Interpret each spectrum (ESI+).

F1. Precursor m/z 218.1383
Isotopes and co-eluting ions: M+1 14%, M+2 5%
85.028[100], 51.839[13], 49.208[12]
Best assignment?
Composition C10H20NO4+; not identified further. A better scan would help confirm this. Retention time: 143 s. CE 50.

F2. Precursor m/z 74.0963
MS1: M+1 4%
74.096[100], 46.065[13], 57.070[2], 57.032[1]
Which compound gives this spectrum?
Precursor loses NH3 to 57.070, C2H4 to 46.065. Composition C4H12N+; not identified further. Likely class: Organonitrogen compounds. Possibly formed in the source. Retention time: 145 s. CE 50.

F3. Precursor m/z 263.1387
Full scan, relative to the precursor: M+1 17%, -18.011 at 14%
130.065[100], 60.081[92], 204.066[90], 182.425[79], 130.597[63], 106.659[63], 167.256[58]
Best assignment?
Precursor loses C3H9N to 204.066. Tentative composition C14H19N2O3+. Retention time: 145 s. CE 50.

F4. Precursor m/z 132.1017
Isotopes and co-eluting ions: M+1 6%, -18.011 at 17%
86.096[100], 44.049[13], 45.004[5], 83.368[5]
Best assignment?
Precursor loses CH2O2 to 86.096. Likely formula C6H13NO2 ([M+H]+, ion C6H14NO2+). Likely class: Carboxylic acids and derivatives. Retention time: 144 s. CE 50.
Candidates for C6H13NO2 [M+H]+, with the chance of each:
- Isoleucine, CCC(C)C(N)C(=O)O, p=0.30
- Leucine, CC(C)CC(N)C(=O)O, p=0.04
- other, p=0.66

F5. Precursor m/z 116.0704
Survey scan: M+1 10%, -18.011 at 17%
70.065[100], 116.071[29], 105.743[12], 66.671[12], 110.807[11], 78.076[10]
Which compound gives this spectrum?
Precursor loses CH2O2 to 70.065. Likely formula C5H9NO2 ([M+H]+, ion C5H10NO2+). Likely class: Carboxylic acids and derivatives. A better scan would help confirm this. Retention time: 145 s. CE 50.
Candidates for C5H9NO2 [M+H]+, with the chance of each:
- Proline, O=C(O)C1CCCN1, p=0.33
- other, p=0.67

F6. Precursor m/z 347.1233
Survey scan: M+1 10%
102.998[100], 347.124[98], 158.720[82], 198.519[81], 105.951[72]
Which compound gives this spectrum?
Tentative composition C17H19N2O6+. A better scan would help confirm this. Much of the strong signal is not assigned to this ion. Retention time: 144 s. CE 50.

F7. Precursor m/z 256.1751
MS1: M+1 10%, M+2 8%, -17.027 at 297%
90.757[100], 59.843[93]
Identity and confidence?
Composition C10H26NO6+; not identified further. Another ion of the same compound would help confirm this. Much of the strong signal is not assigned to this ion. Retention time: 143 s. CE 50.

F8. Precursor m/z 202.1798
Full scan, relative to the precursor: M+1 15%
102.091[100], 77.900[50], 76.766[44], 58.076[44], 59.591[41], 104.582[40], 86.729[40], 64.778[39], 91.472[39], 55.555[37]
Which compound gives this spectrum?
Composition C11H24NO2+; not identified further. Much of the strong signal is not assigned to this ion. Retention time: 145 s. CE 50.

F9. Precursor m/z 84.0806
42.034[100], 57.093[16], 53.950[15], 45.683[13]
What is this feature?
Precursor loses C3H6 to 42.034. Composition C5H10N+; not identified further. A better scan would help confirm this. Retention time: 144 s. CE 50.
Candidates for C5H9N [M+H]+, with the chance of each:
- Pentanenitrile, CCCCC#N, p=0.29
- other, p=0.71

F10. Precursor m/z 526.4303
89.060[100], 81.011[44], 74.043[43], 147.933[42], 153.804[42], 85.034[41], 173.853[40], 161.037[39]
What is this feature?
Tentative composition C27H60NO8+. A better scan would help confirm this. Much of the strong signal is not assigned to this ion. Retention time: 145 s. CE 50.

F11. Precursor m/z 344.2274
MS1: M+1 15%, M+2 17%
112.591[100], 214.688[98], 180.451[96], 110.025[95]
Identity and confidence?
Tentative composition C14H34NO8+. A better scan would help confirm this. Much of the strong signal is not assigned to this ion. Retention time: 144 s. CE 50.

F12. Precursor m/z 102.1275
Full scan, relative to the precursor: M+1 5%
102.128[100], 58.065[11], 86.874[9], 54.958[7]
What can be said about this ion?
Likely formula C6H15N ([M+H]+, ion C6H16N+). Retention time: 144 s. CE 50.

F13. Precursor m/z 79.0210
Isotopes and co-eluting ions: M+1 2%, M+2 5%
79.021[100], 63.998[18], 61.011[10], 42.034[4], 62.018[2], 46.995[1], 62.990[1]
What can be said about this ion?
Precursor loses H2O to 61.011. Main product ions: 61.011 C2H5S+, 46.995 CH3S+. Likely Dimethyl sulfoxide, C[S+](C)[O-] (C2H6OS, [M+H]+). Retention time: 145 s. CE 50.
Candidates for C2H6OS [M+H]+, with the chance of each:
- Dimethyl sulfoxide, C[S+](C)[O-], p=0.89
- other, p=0.11

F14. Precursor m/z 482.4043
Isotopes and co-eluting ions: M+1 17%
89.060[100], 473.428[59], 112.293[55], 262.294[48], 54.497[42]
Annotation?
Composition C25H56NO7+; not identified further. A better scan would help confirm this. Much of the strong signal is not assigned to this ion. Retention time: 145 s. CE 50.

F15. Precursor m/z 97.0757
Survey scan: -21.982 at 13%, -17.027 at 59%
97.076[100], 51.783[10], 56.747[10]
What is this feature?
Composition C5H9N2+; not identified further. A better scan would help confirm this. Retention time: 145 s. CE 50.

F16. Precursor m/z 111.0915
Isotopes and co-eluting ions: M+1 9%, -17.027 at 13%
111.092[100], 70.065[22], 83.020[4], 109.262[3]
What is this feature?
Composition C6H11N2+; not identified further. A better scan would help confirm this. Retention time: 143 s. CE 50.

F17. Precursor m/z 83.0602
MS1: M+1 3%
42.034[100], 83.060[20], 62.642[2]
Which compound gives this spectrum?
Composition C4H7N2+; not identified further. A better scan would help confirm this. Retention time: 144 s. CE 50.

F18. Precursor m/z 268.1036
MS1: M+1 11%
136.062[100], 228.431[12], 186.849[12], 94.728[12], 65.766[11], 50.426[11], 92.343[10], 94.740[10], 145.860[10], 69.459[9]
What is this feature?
Precursor loses C5H8O4 to 136.062. Composition C10H14N5O4+; not identified further. Retention time: 144 s. CE 50.
Candidates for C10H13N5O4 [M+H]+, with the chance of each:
- 2-(hydroxymethyl)-5-(2-imino-1H-purin-9-yl)oxolane-3,4-diol, N=c1nc2c(c[nH]1)ncn2C1OC(CO)C(O)C1O, p=0.17
- Adenosine, Nc1ncnc2c1ncn2C1OC(CO)C(O)C1O, p=0.05
- 2-(6-aminopurin-9-yl)oxane-3,4,5-triol, Nc1ncnc2c1ncn2C1OCC(O)C(O)C1O, p=0.04
- other, p=0.74

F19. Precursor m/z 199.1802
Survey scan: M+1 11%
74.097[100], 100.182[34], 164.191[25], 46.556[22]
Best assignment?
Likely formula C11H22N2O ([M+H]+, ion C11H23N2O+). A better scan would help confirm this. Retention time: 145 s. CE 50.
Candidates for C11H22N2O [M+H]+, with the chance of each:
- 3-cyclohexyl-1,1-diethylurea, CCN(CC)C(=O)NC1CCCCC1, p=0.35
- other, p=0.65

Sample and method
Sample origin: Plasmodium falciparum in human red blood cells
MS platform: Thermo Orbitrap Exploris 240
Material: red blood cells
Health: infected
Time: 12 h
Strain: PfD7-GFP
Treatment: vehicle (DMSO)
Sample: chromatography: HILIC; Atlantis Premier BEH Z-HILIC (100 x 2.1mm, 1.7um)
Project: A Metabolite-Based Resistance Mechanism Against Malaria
